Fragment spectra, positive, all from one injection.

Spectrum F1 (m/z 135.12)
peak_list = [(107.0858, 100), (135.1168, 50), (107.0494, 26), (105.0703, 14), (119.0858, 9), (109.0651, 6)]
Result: Unassigned. RT = 0.4 min

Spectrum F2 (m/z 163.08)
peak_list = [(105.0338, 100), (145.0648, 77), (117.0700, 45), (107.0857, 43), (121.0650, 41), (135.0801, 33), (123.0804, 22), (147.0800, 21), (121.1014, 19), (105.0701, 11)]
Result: Not annotated. RT = 0.4 min

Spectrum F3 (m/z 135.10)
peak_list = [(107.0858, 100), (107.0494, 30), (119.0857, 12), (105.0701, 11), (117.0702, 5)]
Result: No confident match or formula. RT = 0.4 min

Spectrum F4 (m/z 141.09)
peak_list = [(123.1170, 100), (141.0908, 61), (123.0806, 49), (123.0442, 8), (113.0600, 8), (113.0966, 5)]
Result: By mass alone: 123.0806 C8H11O+, 113.0600 C6H9O2+. RT = 0.4 min

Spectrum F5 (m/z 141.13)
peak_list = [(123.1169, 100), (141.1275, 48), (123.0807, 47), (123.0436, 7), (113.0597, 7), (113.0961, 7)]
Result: Unknown. RT = 0.4 min

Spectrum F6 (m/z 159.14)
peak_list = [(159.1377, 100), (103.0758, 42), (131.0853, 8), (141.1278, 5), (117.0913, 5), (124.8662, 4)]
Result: By mass alone: 141.1278 C9H17O+, 117.0913 C6H13O2+, 103.0758 C5H11O2+. RT = 0.4 min

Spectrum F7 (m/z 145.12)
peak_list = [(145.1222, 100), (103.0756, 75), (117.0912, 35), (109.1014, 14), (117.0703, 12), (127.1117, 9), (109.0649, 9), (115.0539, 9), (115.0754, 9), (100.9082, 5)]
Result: No annotation. RT = 0.4 min

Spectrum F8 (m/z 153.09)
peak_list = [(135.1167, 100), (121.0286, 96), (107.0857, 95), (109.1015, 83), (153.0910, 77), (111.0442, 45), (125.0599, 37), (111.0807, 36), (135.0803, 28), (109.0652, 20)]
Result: By mass alone: 125.0599 C7H9O2+, 111.0807 C7H11O+, 111.0442 C6H7O2+, 109.1015 C8H13+, 109.0652 C7H9O+, 107.0857 C8H11+. RT = 0.4 min

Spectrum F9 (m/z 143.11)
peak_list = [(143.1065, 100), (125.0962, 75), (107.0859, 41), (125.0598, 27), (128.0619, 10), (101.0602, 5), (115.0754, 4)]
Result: Unassigned. RT = 0.5 min

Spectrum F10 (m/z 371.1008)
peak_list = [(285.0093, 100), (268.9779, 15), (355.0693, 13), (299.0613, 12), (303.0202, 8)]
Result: Likely siloxane background ion. (p = 0.95). RT = 0.5 min

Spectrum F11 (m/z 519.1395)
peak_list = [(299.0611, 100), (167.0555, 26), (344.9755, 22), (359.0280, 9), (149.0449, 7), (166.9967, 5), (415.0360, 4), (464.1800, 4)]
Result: Likely siloxane background ion. (p = 0.95). RT = 0.5 min

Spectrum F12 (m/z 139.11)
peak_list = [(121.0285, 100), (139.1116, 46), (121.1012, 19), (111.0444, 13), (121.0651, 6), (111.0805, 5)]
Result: By mass alone: 111.0805 C7H11O+. RT = 0.5 min

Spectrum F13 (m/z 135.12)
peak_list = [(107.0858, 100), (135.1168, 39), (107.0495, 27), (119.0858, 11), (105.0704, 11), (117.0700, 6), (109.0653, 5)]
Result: No annotation. RT = 0.5 min

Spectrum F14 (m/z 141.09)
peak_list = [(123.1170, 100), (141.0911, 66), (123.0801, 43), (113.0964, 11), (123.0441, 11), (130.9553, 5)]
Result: By mass alone: 113.0964 C7H13O+. RT = 0.5 min

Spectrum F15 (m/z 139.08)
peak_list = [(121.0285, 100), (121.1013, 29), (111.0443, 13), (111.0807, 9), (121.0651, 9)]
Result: No confident match or formula. RT = 0.5 min

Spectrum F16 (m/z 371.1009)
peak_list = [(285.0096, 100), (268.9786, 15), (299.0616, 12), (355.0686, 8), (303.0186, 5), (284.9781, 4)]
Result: Likely siloxane background ion. (p = 0.95). RT = 0.5 min

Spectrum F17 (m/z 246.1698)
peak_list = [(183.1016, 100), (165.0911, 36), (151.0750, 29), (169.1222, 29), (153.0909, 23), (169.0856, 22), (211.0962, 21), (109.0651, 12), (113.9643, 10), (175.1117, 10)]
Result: Unassigned. RT = 0.6 min

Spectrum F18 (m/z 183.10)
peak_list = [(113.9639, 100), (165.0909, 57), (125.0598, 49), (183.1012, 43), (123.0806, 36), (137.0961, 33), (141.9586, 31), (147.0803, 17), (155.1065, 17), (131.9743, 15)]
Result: By mass alone: 137.0961 C9H13O+, 125.0598 C7H9O2+, 123.0806 C8H11O+. RT = 0.6 min

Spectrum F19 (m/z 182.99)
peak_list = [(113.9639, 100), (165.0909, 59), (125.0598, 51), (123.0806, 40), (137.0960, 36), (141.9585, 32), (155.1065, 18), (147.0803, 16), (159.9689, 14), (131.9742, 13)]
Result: Likely inorganic or metal-containing ion. A better scan would help confirm this. (p = 0.78). RT = 0.6 min

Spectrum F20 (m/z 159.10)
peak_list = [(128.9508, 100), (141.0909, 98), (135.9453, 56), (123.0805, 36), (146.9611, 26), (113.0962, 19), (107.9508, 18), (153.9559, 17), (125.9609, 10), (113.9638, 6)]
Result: By mass alone: 113.0962 C7H13O+. RT = 0.6 min

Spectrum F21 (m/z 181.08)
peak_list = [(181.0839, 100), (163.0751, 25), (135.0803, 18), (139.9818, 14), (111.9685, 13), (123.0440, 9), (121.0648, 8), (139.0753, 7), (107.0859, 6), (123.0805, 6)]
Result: By mass alone: 107.0859 C8H11+. RT = 0.6 min

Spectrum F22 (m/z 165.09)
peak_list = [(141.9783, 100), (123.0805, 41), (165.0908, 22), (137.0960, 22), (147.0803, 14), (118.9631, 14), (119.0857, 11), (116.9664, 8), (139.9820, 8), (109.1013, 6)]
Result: By mass alone: 137.0960 C9H13O+, 123.0805 C8H11O+, 119.0857 C9H11+, 109.1013 C8H13+. RT = 0.6 min

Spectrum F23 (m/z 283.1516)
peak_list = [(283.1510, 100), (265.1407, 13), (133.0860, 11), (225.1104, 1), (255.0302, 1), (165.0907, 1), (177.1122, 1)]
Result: By mass alone: 133.0860 C6H13O3+. Possible markers: 133.0860 (polyethylene glycol unit). RT = 0.6 min

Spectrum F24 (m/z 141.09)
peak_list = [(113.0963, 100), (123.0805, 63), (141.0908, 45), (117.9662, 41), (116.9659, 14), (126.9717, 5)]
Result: By mass alone: 123.0805 C8H11O+, 113.0963 C7H13O+. RT = 0.6 min

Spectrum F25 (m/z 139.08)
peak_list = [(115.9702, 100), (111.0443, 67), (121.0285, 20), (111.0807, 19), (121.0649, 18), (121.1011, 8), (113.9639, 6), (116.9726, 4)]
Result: Unassigned. RT = 0.6 min

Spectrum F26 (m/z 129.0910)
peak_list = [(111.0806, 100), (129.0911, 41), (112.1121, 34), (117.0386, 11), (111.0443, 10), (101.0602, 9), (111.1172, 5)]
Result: By mass alone: 111.0806 C7H11O+, 101.0602 C5H9O2+. RT = 0.6 min

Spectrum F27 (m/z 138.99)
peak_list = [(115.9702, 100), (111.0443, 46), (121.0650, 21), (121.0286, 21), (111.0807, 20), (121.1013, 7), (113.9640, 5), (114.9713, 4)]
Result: Unassigned. RT = 0.6 min

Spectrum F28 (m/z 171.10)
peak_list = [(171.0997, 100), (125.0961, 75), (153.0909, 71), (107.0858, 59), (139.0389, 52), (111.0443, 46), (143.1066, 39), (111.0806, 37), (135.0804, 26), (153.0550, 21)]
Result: By mass alone: 143.1066 C8H15O2+, 125.0961 C8H13O+, 111.0806 C7H11O+, 111.0443 C6H7O2+, 107.0858 C8H11+. RT = 0.6 min

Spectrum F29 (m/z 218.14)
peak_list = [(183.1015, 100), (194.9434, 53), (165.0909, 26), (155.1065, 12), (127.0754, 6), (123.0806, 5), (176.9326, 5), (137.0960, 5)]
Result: By mass alone: 127.0754 C7H11O2+. RT = 0.7 min

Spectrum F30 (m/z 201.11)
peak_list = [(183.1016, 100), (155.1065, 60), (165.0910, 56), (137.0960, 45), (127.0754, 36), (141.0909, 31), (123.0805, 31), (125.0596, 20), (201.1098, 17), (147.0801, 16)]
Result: By mass alone: 127.0754 C7H11O2+. RT = 0.7 min

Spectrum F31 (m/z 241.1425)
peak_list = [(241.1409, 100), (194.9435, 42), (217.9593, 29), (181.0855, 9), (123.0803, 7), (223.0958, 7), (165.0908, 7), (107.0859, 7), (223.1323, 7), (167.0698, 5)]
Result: By mass alone: 107.0859 C8H11+. RT = 0.7 min

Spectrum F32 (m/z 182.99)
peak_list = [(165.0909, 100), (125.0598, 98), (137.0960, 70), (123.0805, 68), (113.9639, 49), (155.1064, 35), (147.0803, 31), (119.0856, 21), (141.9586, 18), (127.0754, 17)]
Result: Likely inorganic or metal-containing ion. A better scan would help confirm this. (p = 0.78). RT = 0.7 min

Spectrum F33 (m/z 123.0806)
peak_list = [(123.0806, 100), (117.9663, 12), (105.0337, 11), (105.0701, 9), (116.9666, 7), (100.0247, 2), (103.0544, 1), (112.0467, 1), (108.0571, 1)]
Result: By mass alone: 105.0701 C8H9+. RT = 0.7 min

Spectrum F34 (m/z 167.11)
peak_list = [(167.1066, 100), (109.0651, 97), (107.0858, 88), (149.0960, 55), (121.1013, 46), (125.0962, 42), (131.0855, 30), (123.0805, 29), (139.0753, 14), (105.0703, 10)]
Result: No annotation. RT = 0.7 min

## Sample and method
Listed for the study as a whole: Homo sapiens, Felis catus
Instrument: qExactive
Extract: 70% methanol swab extract
Method: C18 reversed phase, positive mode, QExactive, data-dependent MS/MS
Dataset: Fermentation Festival Samples GNPS
